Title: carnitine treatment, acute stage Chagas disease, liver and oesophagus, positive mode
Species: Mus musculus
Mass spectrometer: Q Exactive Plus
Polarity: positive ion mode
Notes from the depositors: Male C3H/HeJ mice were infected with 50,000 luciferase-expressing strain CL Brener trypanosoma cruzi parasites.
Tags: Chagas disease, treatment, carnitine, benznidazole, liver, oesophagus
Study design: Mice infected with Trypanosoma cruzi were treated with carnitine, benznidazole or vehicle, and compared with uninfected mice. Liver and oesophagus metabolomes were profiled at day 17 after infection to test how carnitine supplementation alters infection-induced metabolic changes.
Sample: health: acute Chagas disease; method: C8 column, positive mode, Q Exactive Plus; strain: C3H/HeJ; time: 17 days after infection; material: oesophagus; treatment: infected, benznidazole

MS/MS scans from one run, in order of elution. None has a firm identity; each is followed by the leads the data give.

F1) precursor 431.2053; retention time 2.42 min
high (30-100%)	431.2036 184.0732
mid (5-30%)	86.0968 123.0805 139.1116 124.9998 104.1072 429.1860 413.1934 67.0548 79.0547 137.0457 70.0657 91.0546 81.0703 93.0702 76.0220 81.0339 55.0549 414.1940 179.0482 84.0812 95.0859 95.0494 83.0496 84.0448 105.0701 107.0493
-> By mass alone: 107.0493 C7H7O+, 105.0701 C8H9+, 104.1072 C5H14NO+, 95.0859 C7H11+, 95.0494 C6H7O+, 93.0702 C7H9+, 91.0546 C7H7+, 86.0968 C5H12N+, 84.0812 C5H10N+, 84.0448 C4H6NO+, 83.0496 C5H7O+, 81.0703 C6H9+, 81.0339 C5H5O+, 79.0547 C6H7+, 70.0657 C4H8N+, 67.0548 C5H7+, 55.0549 C4H7+.

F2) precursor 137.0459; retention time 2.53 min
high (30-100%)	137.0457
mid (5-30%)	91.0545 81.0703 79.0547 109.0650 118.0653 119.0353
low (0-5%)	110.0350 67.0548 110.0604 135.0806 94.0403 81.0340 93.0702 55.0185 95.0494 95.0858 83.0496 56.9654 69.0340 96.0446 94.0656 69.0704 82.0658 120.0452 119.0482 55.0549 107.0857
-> Composition C5H5N4O+; not identified further. A better scan would help confirm this.

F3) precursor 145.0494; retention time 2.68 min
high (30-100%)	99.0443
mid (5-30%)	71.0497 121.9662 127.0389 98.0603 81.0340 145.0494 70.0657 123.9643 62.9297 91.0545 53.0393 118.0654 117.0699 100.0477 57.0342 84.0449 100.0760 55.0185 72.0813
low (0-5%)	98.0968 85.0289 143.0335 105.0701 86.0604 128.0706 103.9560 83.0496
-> Neutral losses: H2O to 127.0389, CH2O2 to 99.0443, CH2O2 + H2O to 81.0340, C2H2O3 to 71.0497. By mass alone: 99.0443 C5H7O2+, 91.0545 C7H7+, 84.0449 C4H6NO+, 81.0340 C5H5O+, 71.0497 C4H7O+, 57.0342 C3H5O+, 55.0185 C3H3O+, 53.0393 C4H5+.

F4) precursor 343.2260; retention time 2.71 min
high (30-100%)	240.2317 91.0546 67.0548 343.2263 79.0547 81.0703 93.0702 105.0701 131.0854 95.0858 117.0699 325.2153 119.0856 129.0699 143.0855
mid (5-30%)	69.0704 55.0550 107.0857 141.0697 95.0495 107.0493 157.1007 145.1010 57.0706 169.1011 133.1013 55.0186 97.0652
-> Composition C22H31O3+; not identified further.
Fragment ions: 55.0186 C3H3O+; 55.0550 C4H7+; 57.0706 C4H9+; 67.0548 C5H7+; 69.0704 C5H9+; 79.0547 C6H7+; 81.0703 C6H9+; 91.0546 C7H7+; 93.0702 C7H9+; 95.0495 C6H7O+; 95.0858 C7H11+; 97.0652 C6H9O+; 105.0701 C8H9+; 107.0493 C7H7O+; 107.0857 C8H11+; 117.0699 C9H9+; 119.0856 C9H11+; 129.0699 C10H9+; 131.0854 C10H11+; 133.1013 C10H13+; 141.0697 C11H9+; 143.0855 C11H11+; 145.1010 C11H13+; 157.1007 C12H13+; 169.1011 C13H13+; 325.2153 C22H29O2+ (H2O lost); 343.2263 C22H31O3+ precursor

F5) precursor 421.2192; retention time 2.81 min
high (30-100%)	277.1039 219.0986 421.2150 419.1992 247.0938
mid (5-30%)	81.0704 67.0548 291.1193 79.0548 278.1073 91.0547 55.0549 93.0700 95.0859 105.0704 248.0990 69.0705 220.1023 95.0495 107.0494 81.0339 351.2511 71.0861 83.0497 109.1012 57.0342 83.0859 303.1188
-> By mass alone: 109.1012 C8H13+, 107.0494 C7H7O+, 105.0704 C8H9+, 95.0859 C7H11+, 95.0495 C6H7O+, 93.0700 C7H9+, 91.0547 C7H7+, 83.0859 C6H11+, 83.0497 C5H7O+, 81.0704 C6H9+, 81.0339 C5H5O+, 79.0548 C6H7+, 71.0861 C5H11+, 69.0705 C5H9+, 67.0548 C5H7+, 57.0342 C3H5O+, 55.0549 C4H7+.

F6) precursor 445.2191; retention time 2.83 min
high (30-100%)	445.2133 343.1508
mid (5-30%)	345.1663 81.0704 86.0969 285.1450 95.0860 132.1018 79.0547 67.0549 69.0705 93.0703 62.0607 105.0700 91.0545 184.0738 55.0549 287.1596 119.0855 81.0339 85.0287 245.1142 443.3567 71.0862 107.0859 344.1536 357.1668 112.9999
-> Ranked ion formulas (unconfirmed): C20H33N2O9+ 0.09. By mass alone: 119.0855 C9H11+, 107.0859 C8H11+, 105.0700 C8H9+, 95.0860 C7H11+, 93.0703 C7H9+, 91.0545 C7H7+, 86.0969 C5H12N+, 85.0287 C4H5O2+, 81.0704 C6H9+, 81.0339 C5H5O+, 79.0547 C6H7+, 71.0862 C5H11+, 69.0705 C5H9+, 67.0549 C5H7+, 62.0607 C2H8NO+, 55.0549 C4H7+.

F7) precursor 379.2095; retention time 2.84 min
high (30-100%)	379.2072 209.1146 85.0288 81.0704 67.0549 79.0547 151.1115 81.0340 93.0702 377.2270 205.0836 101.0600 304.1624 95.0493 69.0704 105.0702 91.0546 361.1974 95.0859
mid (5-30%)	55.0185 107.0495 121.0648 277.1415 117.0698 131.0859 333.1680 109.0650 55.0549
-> Neutral losses: C2H6O to 333.1680. By mass alone: 131.0859 C10H11+, 117.0698 C9H9+, 109.0650 C7H9O+, 107.0495 C7H7O+, 105.0702 C8H9+, 101.0600 C5H9O2+, 95.0859 C7H11+, 95.0493 C6H7O+, 93.0702 C7H9+, 91.0546 C7H7+, 85.0288 C4H5O2+, 81.0704 C6H9+, 81.0340 C5H5O+, 79.0547 C6H7+, 69.0704 C5H9+, 67.0549 C5H7+, 55.0549 C4H7+, 55.0185 C3H3O+.

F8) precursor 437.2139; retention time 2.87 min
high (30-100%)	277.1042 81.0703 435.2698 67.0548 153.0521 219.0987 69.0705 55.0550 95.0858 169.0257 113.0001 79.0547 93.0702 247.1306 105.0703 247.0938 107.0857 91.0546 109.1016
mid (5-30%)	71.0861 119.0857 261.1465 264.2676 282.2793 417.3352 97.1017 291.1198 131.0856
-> Tentative composition C21H34NaO8+.
Fragment ions: 55.0550 C4H7+; 67.0548 C5H7+; 69.0705 C5H9+; 71.0861 C5H11+; 79.0547 C6H7+; 81.0703 C6H9+; 91.0546 C7H7+; 93.0702 C7H9+; 95.0858 C7H11+; 97.1017 C7H13+; 105.0703 C8H9+; 107.0857 C8H11+; 109.1016 C8H13+; 119.0857 C9H11+; 131.0856 C10H11+; 153.0521 C6H10NaO3+; 219.0987 C11H16NaO3+; 247.0938 C12H16NaO4+; 247.1306 C13H20NaO3+; 261.1465 C14H22NaO3+; 277.1042 C13H18NaO5+; 291.1198 C14H20NaO5+

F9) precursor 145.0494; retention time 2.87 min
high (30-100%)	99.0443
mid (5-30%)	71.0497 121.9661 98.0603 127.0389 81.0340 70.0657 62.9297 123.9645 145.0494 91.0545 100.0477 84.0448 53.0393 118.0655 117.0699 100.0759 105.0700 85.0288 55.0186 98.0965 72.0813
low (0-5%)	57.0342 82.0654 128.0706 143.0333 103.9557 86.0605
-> Neutral losses: H2O to 127.0389, CH2O2 to 99.0443, CH2O2 + H2O to 81.0340, C2H2O3 to 71.0497. By mass alone: 99.0443 C5H7O2+, 91.0545 C7H7+, 85.0288 C4H5O2+, 84.0448 C4H6NO+, 81.0340 C5H5O+, 71.0497 C4H7O+, 55.0186 C3H3O+, 53.0393 C4H5+.

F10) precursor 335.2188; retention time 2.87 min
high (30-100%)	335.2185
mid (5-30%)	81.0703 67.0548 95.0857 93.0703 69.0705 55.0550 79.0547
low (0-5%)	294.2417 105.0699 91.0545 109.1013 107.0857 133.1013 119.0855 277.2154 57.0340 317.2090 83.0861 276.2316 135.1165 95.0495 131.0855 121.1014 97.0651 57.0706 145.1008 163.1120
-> Likely formula C18H32O4 ([M+Na]+, ion C18H32NaO4+).
Fragment ions: 55.0550 C4H7+; 57.0340 C3H5O+; 57.0706 C4H9+; 67.0548 C5H7+; 69.0705 C5H9+; 79.0547 C6H7+; 81.0703 C6H9+; 83.0861 C6H11+; 91.0545 C7H7+; 93.0703 C7H9+; 95.0495 C6H7O+; 95.0857 C7H11+; 97.0651 C6H9O+; 105.0699 C8H9+; 107.0857 C8H11+; 109.1013 C8H13+; 119.0855 C9H11+; 121.1014 C9H13+; 131.0855 C10H11+; 133.1013 C10H13+; 135.1165 C10H15+; 145.1008 C11H13+; 163.1120 C11H15O+; 317.2090 C18H30NaO3+ (H2O lost); 335.2185 C18H32NaO4+ precursor

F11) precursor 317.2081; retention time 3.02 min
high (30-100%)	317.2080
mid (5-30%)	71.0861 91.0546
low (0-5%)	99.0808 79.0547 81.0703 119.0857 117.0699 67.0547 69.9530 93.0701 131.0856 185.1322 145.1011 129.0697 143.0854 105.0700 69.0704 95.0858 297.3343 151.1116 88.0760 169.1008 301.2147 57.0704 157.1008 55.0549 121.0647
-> Likely formula C18H30O3 ([M+Na]+, ion C18H30NaO3+). Likely class: Fatty Acyls. This ion alone may not settle the call.
Fragment ions: 55.0549 C4H7+; 57.0704 C4H9+; 67.0547 C5H7+; 69.0704 C5H9+; 71.0861 C5H11+; 79.0547 C6H7+; 81.0703 C6H9+; 91.0546 C7H7+; 93.0701 C7H9+; 95.0858 C7H11+; 99.0808 C6H11O+; 105.0700 C8H9+; 117.0699 C9H9+; 119.0857 C9H11+; 121.0647 C8H9O+; 129.0697 C10H9+; 131.0856 C10H11+; 143.0854 C11H11+; 145.1011 C11H13+; 151.1116 C10H15O+; 157.1008 C12H13+; 169.1008 C13H13+; 317.2080 C18H30NaO3+ precursor

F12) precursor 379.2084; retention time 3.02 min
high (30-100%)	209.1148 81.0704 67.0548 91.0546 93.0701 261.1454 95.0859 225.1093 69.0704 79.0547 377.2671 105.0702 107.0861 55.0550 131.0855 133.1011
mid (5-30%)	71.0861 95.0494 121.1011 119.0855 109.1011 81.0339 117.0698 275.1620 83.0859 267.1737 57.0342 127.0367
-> Likely formula C19H32O6 ([M+Na]+, ion C19H32NaO6+). This ion alone may not settle the call.
Fragment ions: 55.0550 C4H7+; 57.0342 C3H5O+; 67.0548 C5H7+; 69.0704 C5H9+; 71.0861 C5H11+; 79.0547 C6H7+; 81.0339 C5H5O+; 81.0704 C6H9+; 83.0859 C6H11+; 91.0546 C7H7+; 93.0701 C7H9+; 95.0494 C6H7O+; 95.0859 C7H11+; 105.0702 C8H9+; 107.0861 C8H11+; 109.1011 C8H13+; 117.0698 C9H9+; 119.0855 C9H11+; 121.1011 C9H13+; 127.0367 C4H8NaO3+; 131.0855 C10H11+; 133.1011 C10H13+; 209.1148 C10H18NaO3+; 225.1093 C10H18NaO4+; 261.1454 C14H22NaO3+; 275.1620 C15H24NaO3+

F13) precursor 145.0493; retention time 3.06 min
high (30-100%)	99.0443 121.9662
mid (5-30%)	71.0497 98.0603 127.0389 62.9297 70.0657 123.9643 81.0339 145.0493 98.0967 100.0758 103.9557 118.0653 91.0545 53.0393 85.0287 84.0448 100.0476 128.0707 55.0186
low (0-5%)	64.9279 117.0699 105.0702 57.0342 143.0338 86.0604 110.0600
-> Neutral losses: H2O to 127.0389, CH2O2 to 99.0443, CH2O2 + H2O to 81.0339, C2H2O3 to 71.0497. By mass alone: 99.0443 C5H7O2+, 91.0545 C7H7+, 85.0287 C4H5O2+, 84.0448 C4H6NO+, 81.0339 C5H5O+, 71.0497 C4H7O+, 55.0186 C3H3O+, 53.0393 C4H5+.

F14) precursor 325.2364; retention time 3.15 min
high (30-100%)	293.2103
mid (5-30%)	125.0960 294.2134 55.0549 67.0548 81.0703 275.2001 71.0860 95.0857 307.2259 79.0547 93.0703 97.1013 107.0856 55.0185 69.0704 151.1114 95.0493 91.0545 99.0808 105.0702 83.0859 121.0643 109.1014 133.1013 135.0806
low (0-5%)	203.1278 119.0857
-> Tentatively the lipid FA 18:3;O2 methyl ester (C19H32O4, [M+H]+).
Fragment ions: 55.0185 C3H3O+; 55.0549 C4H7+; 67.0548 C5H7+; 69.0704 C5H9+; 71.0860 C5H11+; 79.0547 C6H7+; 81.0703 C6H9+; 83.0859 C6H11+; 91.0545 C7H7+; 93.0703 C7H9+; 95.0493 C6H7O+; 95.0857 C7H11+; 97.1013 C7H13+; 99.0808 C6H11O+; 105.0702 C8H9+; 107.0856 C8H11+; 109.1014 C8H13+; 121.0643 C8H9O+; 125.0960 C8H13O+; 133.1013 C10H13+; 135.0806 C9H11O+; 151.1114 C10H15O+; 203.1278 C10H19O4+; 275.2001 C18H27O2+ (CH6O2 lost); 293.2103 C18H29O3+ (CH4O lost); 307.2259 C19H31O3+ (H2O lost)

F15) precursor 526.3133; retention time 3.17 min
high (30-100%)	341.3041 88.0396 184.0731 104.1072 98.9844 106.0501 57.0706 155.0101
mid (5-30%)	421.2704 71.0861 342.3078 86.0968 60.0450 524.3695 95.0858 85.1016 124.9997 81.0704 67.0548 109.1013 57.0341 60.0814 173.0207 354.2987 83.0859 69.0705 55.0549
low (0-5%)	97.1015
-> Tentatively the lipid LPS 18:0 (C24H48NO9P, [M+H]+).
Fragment ions: 55.0549 C4H7+; 57.0341 C3H5O+; 57.0706 C4H9+; 60.0450 C2H6NO+; 60.0814 C3H10N+; 67.0548 C5H7+; 69.0705 C5H9+; 71.0861 C5H11+; 81.0704 C6H9+; 83.0859 C6H11+; 85.1016 C6H13+; 86.0968 C5H12N+; 88.0396 C3H6NO2+; 95.0858 C7H11+; 97.1015 C7H13+; 98.9844 H4O4P+; 104.1072 C5H14NO+; 106.0501 C3H8NO3+; 109.1013 C8H13+; 124.9997 C2H6O4P+; 155.0101 C3H8O5P+; 173.0207 C3H10O6P+; 184.0731 C5H15NO4P+; 341.3041 C21H41O3+; 421.2704 C21H42O6P+

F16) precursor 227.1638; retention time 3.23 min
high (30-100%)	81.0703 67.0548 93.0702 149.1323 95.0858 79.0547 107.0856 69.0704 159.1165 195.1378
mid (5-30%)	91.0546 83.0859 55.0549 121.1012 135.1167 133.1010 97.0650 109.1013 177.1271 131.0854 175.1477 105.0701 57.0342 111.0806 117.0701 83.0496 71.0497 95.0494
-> Likely formula C13H22O3 ([M+H]+, ion C13H23O3+). Likely class: Fatty Acyls.
Fragment ions: 55.0549 C4H7+; 57.0342 C3H5O+; 67.0548 C5H7+; 69.0704 C5H9+; 71.0497 C4H7O+; 79.0547 C6H7+; 81.0703 C6H9+; 83.0496 C5H7O+; 83.0859 C6H11+; 91.0546 C7H7+; 93.0702 C7H9+; 95.0494 C6H7O+; 95.0858 C7H11+; 97.0650 C6H9O+; 105.0701 C8H9+; 107.0856 C8H11+; 109.1013 C8H13+; 111.0806 C7H11O+; 117.0701 C9H9+; 121.1012 C9H13+; 131.0854 C10H11+ (C3H12O3 lost); 133.1010 C10H13+ (C3H10O3 lost); 135.1167 C10H15+ (C3H8O3 lost); 149.1323 C11H17+ (C2H6O3 lost); 159.1165 C12H15+ (CH8O3 lost); 177.1271 C12H17O+ (CH6O2 lost); 195.1378 C12H19O2+ (CH4O lost)

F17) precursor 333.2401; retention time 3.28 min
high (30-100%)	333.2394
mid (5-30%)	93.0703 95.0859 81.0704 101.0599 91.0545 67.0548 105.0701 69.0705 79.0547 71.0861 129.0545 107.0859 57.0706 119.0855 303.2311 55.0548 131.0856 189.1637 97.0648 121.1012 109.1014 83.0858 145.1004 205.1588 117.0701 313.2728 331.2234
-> Tentatively the lipid FA 18:2;O methyl ester (C19H34O3, [M+Na]+). This ion alone may not settle the call.
Fragment ions: 55.0548 C4H7+; 57.0706 C4H9+; 67.0548 C5H7+; 69.0705 C5H9+; 71.0861 C5H11+; 79.0547 C6H7+; 81.0704 C6H9+; 83.0858 C6H11+; 91.0545 C7H7+; 93.0703 C7H9+; 95.0859 C7H11+; 97.0648 C6H9O+; 101.0599 C5H9O2+; 105.0701 C8H9+; 107.0859 C8H11+; 109.1014 C8H13+; 117.0701 C9H9+; 119.0855 C9H11+; 121.1012 C9H13+; 129.0545 C6H9O3+; 131.0856 C10H11+; 189.1637 C14H21+; 205.1588 C14H21O+; 303.2311 C18H32NaO2+ (CH2O lost); 333.2394 C19H34NaO3+ precursor

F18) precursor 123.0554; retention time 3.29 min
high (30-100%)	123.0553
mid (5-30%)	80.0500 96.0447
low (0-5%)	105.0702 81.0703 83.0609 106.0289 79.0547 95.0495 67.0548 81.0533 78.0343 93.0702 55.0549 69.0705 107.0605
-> Tentatively Nicotinamide, NC(=O)c1cccnc1 (C6H6N2O, [M+H]+). Likely class: Pyridines and derivatives.
Ranked candidates for C6H6N2O [M+H]+: Nicotinamide, NC(=O)c1cccnc1, p=0.58; something else, p=0.42
Fragment ions: 67.0548 C5H7+ (CN2O lost); 78.0343 C5H4N+ (CH3NO lost); 80.0500 C5H6N+ (HNCO lost); 96.0447 C5H6NO+ (HCN lost); 106.0289 C6H4NO+ (NH3 lost); 123.0553 C6H7N2O+ precursor

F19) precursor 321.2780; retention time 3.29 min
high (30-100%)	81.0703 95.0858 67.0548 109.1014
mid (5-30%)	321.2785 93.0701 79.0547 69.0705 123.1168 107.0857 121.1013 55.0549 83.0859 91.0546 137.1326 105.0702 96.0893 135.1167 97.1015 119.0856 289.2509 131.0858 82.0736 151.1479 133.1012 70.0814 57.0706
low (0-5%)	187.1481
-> Tentatively the lipid FA 20:2;O methyl ester (C21H38O3, [M+H-H2O]+).
Fragment ions: 55.0549 C4H7+; 57.0706 C4H9+; 67.0548 C5H7+; 69.0705 C5H9+; 79.0547 C6H7+; 81.0703 C6H9+; 83.0859 C6H11+; 91.0546 C7H7+; 93.0701 C7H9+; 95.0858 C7H11+; 97.1015 C7H13+; 105.0702 C8H9+; 107.0857 C8H11+; 109.1014 C8H13+; 119.0856 C9H11+; 121.1013 C9H13+; 123.1168 C9H15+; 131.0858 C10H11+; 133.1012 C10H13+; 135.1167 C10H15+; 137.1326 C10H17+; 151.1479 C11H19+; 321.2785 C21H37O2+ precursor
